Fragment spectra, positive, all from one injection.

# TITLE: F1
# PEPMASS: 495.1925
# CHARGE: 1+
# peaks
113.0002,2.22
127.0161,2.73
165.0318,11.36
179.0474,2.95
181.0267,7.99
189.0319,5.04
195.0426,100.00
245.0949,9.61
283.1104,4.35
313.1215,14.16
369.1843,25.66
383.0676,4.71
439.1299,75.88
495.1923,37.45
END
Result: Candidate ion formulas, none certain: C21H37O9P2+ (100% of fragment height). The first would be C21H36O9P2 as [M+H]+. Neutral losses: C4H8 to 439.1299. Retention time: 4.7 min.

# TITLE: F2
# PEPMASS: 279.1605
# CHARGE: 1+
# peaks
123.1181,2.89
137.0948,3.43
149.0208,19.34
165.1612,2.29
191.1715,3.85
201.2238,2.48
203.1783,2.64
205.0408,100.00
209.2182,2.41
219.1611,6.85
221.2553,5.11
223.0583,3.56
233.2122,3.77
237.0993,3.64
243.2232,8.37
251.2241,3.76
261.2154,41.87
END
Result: Composition C16H23O4+; not identified further. This scan alone may not settle the call. Some main peaks are unassigned, so the spectrum may be mixed. Retention time: 4.9 min.

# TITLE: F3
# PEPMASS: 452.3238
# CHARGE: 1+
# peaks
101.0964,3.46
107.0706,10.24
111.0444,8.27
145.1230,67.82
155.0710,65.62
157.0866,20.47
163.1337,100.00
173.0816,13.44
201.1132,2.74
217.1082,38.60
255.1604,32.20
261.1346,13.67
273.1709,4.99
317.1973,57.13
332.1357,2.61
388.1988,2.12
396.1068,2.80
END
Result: Likely Bis[2-(2-butoxyethoxy)ethyl] hexandioate, CCCCOCCOCCOC(=O)CCCCC(=O)OCCOCCOCCCC (C22H42O8, [M+NH4]+). Retention time: 4.9 min.
Structure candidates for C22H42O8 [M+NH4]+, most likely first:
  72% Bis[2-(2-butoxyethoxy)ethyl] hexandioate, CCCCOCCOCCOC(=O)CCCCC(=O)OCCOCCOCCCC
  7% bis[2-[2-(2-methylpropoxy)ethoxy]ethyl] hexanedioate, CC(C)COCCOCCOC(=O)CCCCC(=O)OCCOCCOCC(C)C
  3% bis[2-(2-butoxyethoxy)ethyl] 3-methylpentanedioate, CCCCOCCOCCOC(=O)CC(C)CC(=O)OCCOCCOCCCC
  18% something else

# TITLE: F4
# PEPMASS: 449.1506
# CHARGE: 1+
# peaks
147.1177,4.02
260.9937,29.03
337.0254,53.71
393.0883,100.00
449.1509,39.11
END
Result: Candidate ion formulas, none certain: C19H31O8P2+ (100% of fragment height); C24H27NaO5P+ (100% of fragment height). Neutral losses: C4H8 to 393.0883. Retention time: 4.9 min.

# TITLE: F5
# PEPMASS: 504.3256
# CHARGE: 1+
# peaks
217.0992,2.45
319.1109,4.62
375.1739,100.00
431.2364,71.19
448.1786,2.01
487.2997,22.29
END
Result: Ion formula probably C29H47NO4P+. Retention time: 5.0 min.
Structure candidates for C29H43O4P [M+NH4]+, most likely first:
  47% CC(C)(C)c1cc2c(c(C(C)(C)C)c1)OP(=O)(O)Oc1c(cc(C(C)(C)C)cc1C(C)(C)C)C2
  53% something else

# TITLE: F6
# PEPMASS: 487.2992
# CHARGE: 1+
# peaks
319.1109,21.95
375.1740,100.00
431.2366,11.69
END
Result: Tentatively CC(C)(C)c1cc2c(c(C(C)(C)C)c1)OP(=O)(O)Oc1c(cc(C(C)(C)C)cc1C(C)(C)C)C2 (C29H43O4P, [M+H]+). Likely class: Organic phosphoric acids and derivatives. Retention time: 5.0 min.
Structure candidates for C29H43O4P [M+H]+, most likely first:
  54% CC(C)(C)c1cc2c(c(C(C)(C)C)c1)OP(=O)(O)Oc1c(cc(C(C)(C)C)cc1C(C)(C)C)C2
  4% CC(C)(C)c1ccc2c(C(C)(C)C)c1Cc1c(C(C)(C)C)ccc(c1C(C)(C)C)OP(=O)(O)O2
  4% COP1(=O)Oc2c(cc(C(C)(C)C)cc2C(C)(C)C)-c2cc(C(C)(C)C)cc(C(C)(C)C)c2O1
  4% CC(C)(C)c1cc2c(c(C(C)(C)C)c1)Cc1c(cc(C(C)(C)C)cc1C(C)(C)C)OP(=O)(O)O2
  34% something else

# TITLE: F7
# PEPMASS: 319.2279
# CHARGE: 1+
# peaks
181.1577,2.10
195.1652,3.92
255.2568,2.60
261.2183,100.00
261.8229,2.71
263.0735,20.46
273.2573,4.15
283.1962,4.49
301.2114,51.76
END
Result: Ion formula probably C20H31O3+. This scan alone may not settle the call. Some main peaks are unassigned, so the spectrum may be mixed. Retention time: 5.1 min.

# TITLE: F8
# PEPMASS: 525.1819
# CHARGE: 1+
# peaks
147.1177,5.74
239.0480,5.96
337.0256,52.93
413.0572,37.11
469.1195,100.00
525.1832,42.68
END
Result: Ion formula probably C25H35O8P2+. Retention time: 5.1 min.
Structure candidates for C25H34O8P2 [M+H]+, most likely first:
  13% CC(C)(C)c1ccc(OP2(=O)OCC3(COP(=O)(Oc4ccccc4)OC3)CO2)c(C(C)(C)C)c1 (in silico)
  87% something else

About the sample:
Acquired on: LTQ Velos ETD
Preparation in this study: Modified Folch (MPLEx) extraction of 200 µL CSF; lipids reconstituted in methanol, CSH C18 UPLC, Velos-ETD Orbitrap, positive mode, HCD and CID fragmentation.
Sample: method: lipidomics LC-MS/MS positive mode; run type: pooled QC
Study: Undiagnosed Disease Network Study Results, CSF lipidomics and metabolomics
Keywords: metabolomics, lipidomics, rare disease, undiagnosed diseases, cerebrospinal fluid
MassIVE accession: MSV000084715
